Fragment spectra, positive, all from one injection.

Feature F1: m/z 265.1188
(247.132,70); (217.086,45); (207.101,42) C12H15O3+; (205.122,70); (205.086,99) C12H13O3+; (189.091,41) C12H13O2+;
(187.112,47); (173.060,95) C11H9O2+; (161.096,48) C11H13O+; (159.117,36) C12H15+; (147.080,44) C10H11O+; (145.101,45) C11H13+;
(145.065,97) C10H9O+; (135.081,53) C9H11O+; (131.086,36) C10H11+; (123.081,50) C8H11O+; (119.086,54) C9H11+; (117.070,48) C9H9+;
(109.065,53) C7H9O+; (107.086,36) C8H11+; (105.070,49) C8H9+; (99.045,100) C5H7O2+; (95.086,41) C7H11+; (95.050,56) C6H7O+;
(93.070,64) C7H9+; (91.055,40) C7H7+; (85.065,42) C5H9O+; (81.070,47) C6H9+
Which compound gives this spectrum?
Best ion formula, uncertain: C13H17N2O4+. (p = 0.60). Retention 2.4 min.

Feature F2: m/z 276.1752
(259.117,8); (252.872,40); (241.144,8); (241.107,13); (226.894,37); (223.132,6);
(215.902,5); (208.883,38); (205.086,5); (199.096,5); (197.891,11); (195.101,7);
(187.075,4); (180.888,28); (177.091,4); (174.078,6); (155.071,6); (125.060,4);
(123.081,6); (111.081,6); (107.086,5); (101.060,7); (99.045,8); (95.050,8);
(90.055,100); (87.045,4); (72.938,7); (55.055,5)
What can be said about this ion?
Low-mass fragments fit 90.055 C3H8NO2+, 55.055 C4H7+. Retention 2.4 min.

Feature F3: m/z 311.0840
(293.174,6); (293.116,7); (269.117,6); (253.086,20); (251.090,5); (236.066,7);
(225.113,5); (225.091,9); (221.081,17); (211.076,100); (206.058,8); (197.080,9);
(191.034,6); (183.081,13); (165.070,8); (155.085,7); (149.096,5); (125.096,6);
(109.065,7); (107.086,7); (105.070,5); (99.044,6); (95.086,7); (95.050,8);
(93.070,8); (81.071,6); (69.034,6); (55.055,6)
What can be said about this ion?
Reads as metal adduct ion. (p = 0.51). Retention 2.4 min.

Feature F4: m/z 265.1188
(247.133,79); (217.086,47); (207.101,48) C12H15O3+; (205.122,68); (205.086,86) C12H13O3+; (189.092,46) C12H13O2+;
(173.060,81) C11H9O2+; (161.096,40) C11H13O+; (159.117,38) C12H15+; (147.080,41) C10H11O+; (145.101,38) C11H13+; (145.065,82) C10H9O+;
(135.081,53) C9H11O+; (123.081,42) C8H11O+; (121.065,39) C8H9O+; (119.086,57) C9H11+; (117.070,46) C9H9+; (109.065,44) C7H9O+;
(107.086,45) C8H11+; (105.070,43) C8H9+; (99.044,100) C5H7O2+; (95.086,42) C7H11+; (95.050,51) C6H7O+; (93.070,74) C7H9+;
(91.055,43) C7H7+; (85.065,42) C5H9O+; (81.070,52) C6H9+; (79.055,42) C6H7+
Annotation?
Best ion formula, uncertain: C13H17N2O4+. (p = 0.60). Retention 2.4 min.

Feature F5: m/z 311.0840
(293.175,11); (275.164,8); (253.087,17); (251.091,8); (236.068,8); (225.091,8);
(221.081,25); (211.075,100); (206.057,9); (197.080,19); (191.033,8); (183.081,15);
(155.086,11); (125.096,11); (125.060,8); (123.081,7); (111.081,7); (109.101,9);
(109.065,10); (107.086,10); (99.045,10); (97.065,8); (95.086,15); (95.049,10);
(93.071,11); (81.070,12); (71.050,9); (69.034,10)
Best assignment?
Low-mass fragments fit 155.086 C12H11+, 111.081 C7H11O+, 109.101 C8H13+, 107.086 C8H11+, 99.045 C5H7O2+, 95.086 C7H11+, 93.071 C7H9+, 81.070 C6H9+, 71.050 C4H7O+, 69.034 C4H5O+. Retention 2.4 min.

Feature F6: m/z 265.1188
(247.133,81); (207.101,50) C12H15O3+; (205.122,72); (205.086,86) C12H13O3+; (189.090,48) C12H13O2+; (187.112,38);
(173.060,82) C11H9O2+; (161.096,50) C11H13O+; (147.081,57) C10H11O+; (145.101,42) C11H13+; (145.065,69) C10H9O+; (135.081,49) C9H11O+;
(123.081,39) C8H11O+; (121.065,41) C8H9O+; (119.086,51) C9H11+; (117.070,54) C9H9+; (109.065,67) C7H9O+; (107.086,50) C8H11+;
(105.070,55) C8H9+; (99.045,100) C5H7O2+; (95.086,51) C7H11+; (95.049,60) C6H7O+; (93.070,80) C7H9+; (91.055,42) C7H7+;
(85.065,46) C5H9O+; (81.070,48) C6H9+; (79.055,37) C6H7+; (71.050,41) C4H7O+
Which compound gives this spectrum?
Best ion formula, uncertain: C13H17N2O4+. (p = 0.60). Retention 2.4 min.

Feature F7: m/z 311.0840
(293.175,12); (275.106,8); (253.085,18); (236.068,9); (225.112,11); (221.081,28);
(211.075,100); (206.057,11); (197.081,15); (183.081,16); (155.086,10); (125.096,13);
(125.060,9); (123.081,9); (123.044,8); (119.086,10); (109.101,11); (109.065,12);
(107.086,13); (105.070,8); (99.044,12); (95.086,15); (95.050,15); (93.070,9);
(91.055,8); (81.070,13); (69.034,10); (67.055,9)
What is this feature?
Low-mass fragments fit 155.086 C12H11+, 119.086 C9H11+, 109.101 C8H13+, 107.086 C8H11+, 105.070 C8H9+, 95.086 C7H11+, 93.070 C7H9+, 91.055 C7H7+, 81.070 C6H9+, 69.034 C4H5O+, 67.055 C5H7+. Retention 2.4 min.

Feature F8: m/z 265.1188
(247.133,82); (229.122,34); (207.101,57) C12H15O3+; (205.123,85); (205.086,57) C12H13O3+; (187.112,45);
(173.060,53) C11H9O2+; (161.096,45) C11H13O+; (147.081,41) C10H11O+; (145.101,39) C11H13+; (145.065,49) C10H9O+; (135.081,44) C9H11O+;
(131.086,32) C10H11+; (123.081,46) C8H11O+; (121.102,34) C9H13+; (119.086,58) C9H11+; (117.070,36) C9H9+; (109.065,61) C7H9O+;
(107.086,36) C8H11+; (105.070,47) C8H9+; (99.044,100) C5H7O2+; (95.086,39) C7H11+; (95.050,58) C6H7O+; (93.070,72) C7H9+ from *Cc1ccccc1;
(85.065,35) C5H9O+; (81.070,51) C6H9+; (71.050,35) C4H7O+; (67.055,32) C5H7+
What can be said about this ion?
[M+H]+ of C13H16N2O4, probably Phenylacetylglutamine, NC(=O)CCC(NC(=O)Cc1ccccc1)C(=O)O. Class: Carboxylic acids and derivatives. A better scan would help confirm this. (p = 0.72). Retention 2.4 min.
Structure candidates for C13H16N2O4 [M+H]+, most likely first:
  Phenylacetylglutamine, NC(=O)CCC(NC(=O)Cc1ccccc1)C(=O)O (0.72)
  something else (0.28)

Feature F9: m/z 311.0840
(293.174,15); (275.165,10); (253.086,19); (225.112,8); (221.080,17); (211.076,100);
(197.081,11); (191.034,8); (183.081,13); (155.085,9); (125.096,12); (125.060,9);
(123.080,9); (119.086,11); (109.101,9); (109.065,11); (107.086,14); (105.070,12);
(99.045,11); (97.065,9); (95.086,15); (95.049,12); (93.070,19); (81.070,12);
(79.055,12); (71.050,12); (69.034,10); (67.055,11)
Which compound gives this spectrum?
Reads as metal adduct ion. (p = 0.51). Retention 2.4 min.

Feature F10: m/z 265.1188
(247.133,92); (207.101,42) C12H15O3+; (205.122,71); (205.086,53) C12H13O3+; (189.091,36) C12H13O2+; (187.112,35);
(173.060,36) C11H9O2+; (161.096,38) C11H13O+; (159.117,45) C12H15+; (147.080,40) C10H11O+; (145.101,37) C11H13+; (145.065,40) C10H9O+;
(131.086,34) C10H11+; (123.081,48) C8H11O+; (121.101,38) C9H13+; (121.065,43) C8H9O+ from *C(=O)Cc1ccccc1; (119.086,49) C9H11+; (109.065,59) C7H9O+;
(107.086,38) C8H11+; (105.070,38) C8H9+; (99.044,100) C5H7O2+; (95.086,41) C7H11+; (95.050,42) C6H7O+; (93.070,66) C7H9+ from *Cc1ccccc1;
(91.055,44) C7H7+ benzyl/tropylium; (85.065,37) C5H9O+; (81.070,47) C6H9+; (71.050,42) C4H7O+
Best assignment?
[M+H]+ of C13H16N2O4, probably Phenylacetylglutamine, NC(=O)CCC(NC(=O)Cc1ccccc1)C(=O)O. Class: Carboxylic acids and derivatives. A better scan would help confirm this. (p = 0.72). Retention 2.4 min.
Structure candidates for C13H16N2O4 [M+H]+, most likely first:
  Phenylacetylglutamine, NC(=O)CCC(NC(=O)Cc1ccccc1)C(=O)O (0.72)
  NC(=O)CCC(NC(=O)C=CC1C=CC=C1)C(=O)O (in silico) (0.03)
  something else (0.25)

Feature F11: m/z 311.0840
(293.176,12); (253.084,17); (225.113,12) C10H15N3O3+•; (225.092,14) C10H15N3OS+•; (221.080,30); (211.076,100);
(197.081,13); (183.081,17) C11H9N3+•; (149.097,13) C10H13O+; (133.102,12) C10H13+; (125.096,19) C8H13O+; (125.060,12) C7H9O2+;
(123.080,19) C8H11O+; (119.086,13) C9H11+; (109.065,18) C7H9O+; (107.086,17) C8H11+; (105.070,11) C8H9+; (99.045,12) C5H7O2+;
(95.086,19) C7H11+; (95.050,20) C6H7O+; (93.070,24) C7H9+; (91.055,14) C7H7+; (81.070,18) C6H9+; (79.055,13) C6H7+;
(71.050,14) C4H7O+; (69.034,11) C4H5O+; (67.055,14) C5H7+; (55.055,11) C4H7+
Best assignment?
Best ion formula, uncertain: C12H15N4O4S+. A better scan would help confirm this. (p = 0.50). Retention 2.4 min.

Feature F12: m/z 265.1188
(247.133,89); (207.102,38) C12H15O3+; (205.122,77); (187.112,44); (173.059,34) C11H9O2+; (161.096,49) C11H13O+;
(159.117,38) C12H15+; (147.081,41) C10H11O+; (145.101,40) C11H13+; (145.065,40) C10H9O+; (135.081,51) C9H11O+; (123.081,44) C8H11O+;
(121.101,42) C9H13+; (121.065,48) C8H9O+ from *C(=O)Cc1ccccc1; (119.086,57) C9H11+; (109.065,51) C7H9O+; (107.086,35) C8H11+; (105.070,48) C8H9+;
(99.044,100) C5H7O2+; (95.086,45) C7H11+; (95.050,49) C6H7O+; (93.070,77) C7H9+ from *Cc1ccccc1; (91.055,36) C7H7+ benzyl/tropylium; (85.065,45) C5H9O+;
(83.050,36) C5H7O+; (81.070,58) C6H9+; (71.050,35) C4H7O+; (55.055,36) C4H7+
What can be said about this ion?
[M+H]+ of C13H16N2O4, probably Phenylacetylglutamine, NC(=O)CCC(NC(=O)Cc1ccccc1)C(=O)O. Class: Carboxylic acids and derivatives. A better scan would help confirm this. (p = 0.72). Retention 2.4 min.
Structure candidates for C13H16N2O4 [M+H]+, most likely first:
  Phenylacetylglutamine, NC(=O)CCC(NC(=O)Cc1ccccc1)C(=O)O (0.72)
  (2-phenylacetyl) (2S)-2,5-diamino-5-oxopentanoate, NC(=O)CCC(N)C(=O)OC(=O)Cc1ccccc1 (0.04)
  something else (0.24)

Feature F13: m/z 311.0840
(293.174,17); (293.139,12); (253.086,13); (225.112,13) C10H15N3O3+•; (221.081,19); (211.075,100);
(183.081,13); (135.081,12) C9H11O+; (127.112,15); (125.096,27) C8H13O+; (123.081,21) C8H11O+; (121.065,12) C8H9O+;
(109.102,12) C8H13+; (109.065,18) C7H9O+; (107.086,22) C8H11+; (105.070,21) C8H9+; (99.044,19) C5H7O2+; (97.065,15) C6H9O+;
(95.086,18) C7H11+; (95.050,20) C6H7O+; (93.070,21) C7H9+; (91.055,14) C7H7+; (83.050,15) C5H7O+; (81.070,23) C6H9+;
(79.055,14) C6H7+; (71.050,15) C4H7O+; (69.034,19) C4H5O+; (67.055,12) C5H7+
Identity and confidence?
Best ion formula, uncertain: C12H15N4O4S+. A better scan would help confirm this. (p = 0.57). Retention 2.4 min.

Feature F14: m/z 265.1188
(247.133,99); (229.122,33); (207.101,45) C12H15O3+; (205.122,80); (205.087,38) C12H13O3+; (189.091,34) C12H13O2+;
(187.112,43); (173.059,34) C11H9O2+; (161.096,39) C11H13O+; (149.096,37) C10H13O+; (145.101,39) C11H13+; (145.065,35) C10H9O+;
(135.080,38) C9H11O+; (123.081,49) C8H11O+; (121.065,39) C8H9O+ from *C(=O)Cc1ccccc1; (119.086,55) C9H11+; (109.065,49) C7H9O+; (107.086,45) C8H11+;
(105.070,58) C8H9+; (99.045,100) C5H7O2+; (95.086,50) C7H11+; (95.050,63) C6H7O+; (93.070,72) C7H9+ from *Cc1ccccc1; (85.065,43) C5H9O+;
(81.070,50) C6H9+; (79.055,39) C6H7+ from *c1ccccc1; (71.050,39) C4H7O+; (55.055,33) C4H7+
Identity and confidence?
[M+H]+ of C13H16N2O4, probably Phenylacetylglutamine, NC(=O)CCC(NC(=O)Cc1ccccc1)C(=O)O. Class: Carboxylic acids and derivatives. A better scan would help confirm this. (p = 0.74). Retention 2.4 min.
Structure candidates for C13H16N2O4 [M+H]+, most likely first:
  Phenylacetylglutamine, NC(=O)CCC(NC(=O)Cc1ccccc1)C(=O)O (0.74)
  something else (0.26)

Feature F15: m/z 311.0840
(293.176,22); (293.139,16); (253.085,23); (225.113,27); (225.091,13); (221.080,23);
(211.075,100); (135.081,16) C9H11O+; (127.112,17); (125.096,24) C8H13O+; (125.060,21) C7H9O2+; (123.081,20) C8H11O+;
(121.101,14) C9H13+; (119.086,17) C9H11+; (111.081,14) C7H11O+; (109.102,16) C8H13+; (109.065,25) C7H9O+; (107.086,25) C8H11+;
(99.044,26) C5H7O2+; (97.065,20) C6H9O+; (95.086,23) C7H11+; (95.050,15) C6H7O+; (93.070,25) C7H9+; (81.070,27) C6H9+;
(79.055,17) C6H7+; (71.050,21) C4H7O+; (69.034,21) C4H5O+; (67.055,13) C5H7+
What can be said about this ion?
Best ion formula, uncertain: C12H15N4O4S+. A better scan would help confirm this. (p = 0.65). Retention 2.5 min.

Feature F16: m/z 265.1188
(247.132,97); (229.122,41); (207.101,51) C12H15O3+; (205.122,67); (187.112,46); (161.097,42) C11H13O+;
(159.117,42) C12H15+; (149.096,43) C10H13O+; (147.081,34) C10H11O+; (145.101,37) C11H13+; (145.065,35) C10H9O+; (135.080,53) C9H11O+;
(123.081,51) C8H11O+; (121.102,42) C9H13+; (121.065,40) C8H9O+ from *C(=O)Cc1ccccc1; (119.086,44) C9H11+; (109.065,54) C7H9O+; (107.086,41) C8H11+;
(105.070,46) C8H9+; (99.044,100) C5H7O2+; (95.086,47) C7H11+; (95.049,51) C6H7O+; (93.070,76) C7H9+ from *Cc1ccccc1; (85.065,44) C5H9O+;
(81.070,37) C6H9+; (79.055,37) C6H7+ from *c1ccccc1; (71.050,36) C4H7O+; (67.055,41) C5H7+
Best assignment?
[M+H]+ of C13H16N2O4, probably Phenylacetylglutamine, NC(=O)CCC(NC(=O)Cc1ccccc1)C(=O)O. Class: Carboxylic acids and derivatives. A better scan would help confirm this. (p = 0.74). Retention 2.5 min.
Structure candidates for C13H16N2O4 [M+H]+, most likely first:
  Phenylacetylglutamine, NC(=O)CCC(NC(=O)Cc1ccccc1)C(=O)O (0.74)
  something else (0.26)

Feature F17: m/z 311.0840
(293.176,26); (293.139,16); (225.113,19); (221.081,18); (211.076,100); (197.082,17);
(155.107,15) C9H15O2+; (127.112,15); (125.096,24) C8H13O+; (125.060,15) C7H9O2+; (123.081,24) C8H11O+; (119.086,20) C9H11+;
(109.102,15) C8H13+; (109.065,24) C7H9O+; (107.086,19) C8H11+; (105.070,24) C8H9+; (99.044,33) C5H7O2+; (97.065,19) C6H9O+;
(95.086,19) C7H11+; (95.049,33) C6H7O+; (93.071,31) C7H9+; (85.065,15) C5H9O+; (81.070,29) C6H9+; (79.055,15) C6H7+;
(71.050,19) C4H7O+; (69.034,26) C4H5O+; (67.055,18) C5H7+; (55.019,16) C3H3O+
What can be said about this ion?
Best ion formula, uncertain: C12H15N4O4S+. A better scan would help confirm this. (p = 0.61). Retention 2.5 min.

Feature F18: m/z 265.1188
(247.133,87); (207.102,54) C12H15O3+; (205.122,72); (189.090,38) C12H13O2+; (187.112,56); (161.097,40) C11H13O+;
(147.081,37) C10H11O+; (145.101,44) C11H13+; (135.080,47) C9H11O+; (131.086,42) C10H11+; (123.080,44) C8H11O+; (121.101,47) C9H13+;
(121.065,40) C8H9O+ from *C(=O)Cc1ccccc1; (119.086,50) C9H11+; (109.065,69) C7H9O+; (107.086,53) C8H11+; (105.070,51) C8H9+; (99.044,100) C5H7O2+;
(97.066,34) C6H9O+; (95.086,53) C7H11+; (95.050,52) C6H7O+; (93.070,80) C7H9+ from *Cc1ccccc1; (91.055,43) C7H7+ benzyl/tropylium; (85.065,46) C5H9O+;
(81.070,36) C6H9+; (79.055,37) C6H7+ from *c1ccccc1; (71.050,35) C4H7O+; (67.055,44) C5H7+
Identity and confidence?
[M+H]+ of C13H16N2O4, probably Phenylacetylglutamine, NC(=O)CCC(NC(=O)Cc1ccccc1)C(=O)O. Class: Carboxylic acids and derivatives. A better scan would help confirm this. (p = 0.74). Retention 2.5 min.
Structure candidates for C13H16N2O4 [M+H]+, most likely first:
  Phenylacetylglutamine, NC(=O)CCC(NC(=O)Cc1ccccc1)C(=O)O (0.74)
  2-amino-5-oxo-5-[(2-phenylacetyl)amino]pentanoic acid, NC(CCC(=O)NC(=O)Cc1ccccc1)C(=O)O (0.03)
  something else (0.23)

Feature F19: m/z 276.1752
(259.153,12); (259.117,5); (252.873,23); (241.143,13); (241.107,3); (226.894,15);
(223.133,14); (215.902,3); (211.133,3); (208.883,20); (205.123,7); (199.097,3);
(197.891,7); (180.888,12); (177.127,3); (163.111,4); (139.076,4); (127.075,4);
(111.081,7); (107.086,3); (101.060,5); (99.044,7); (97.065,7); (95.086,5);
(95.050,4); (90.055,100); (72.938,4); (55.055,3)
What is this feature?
Low-mass fragments fit 97.065 C6H9O+, 90.055 C3H8NO2+. Retention 2.5 min.

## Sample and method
Source given for the study: chemicals
Acquired on: Q Exactive Plus
Sample metadata: dose: 0.1 uM; setting: Metal surface; time: 10080 min; material: cyclobenzaprine
Project: Swabbing Project Massive Documents data
MassIVE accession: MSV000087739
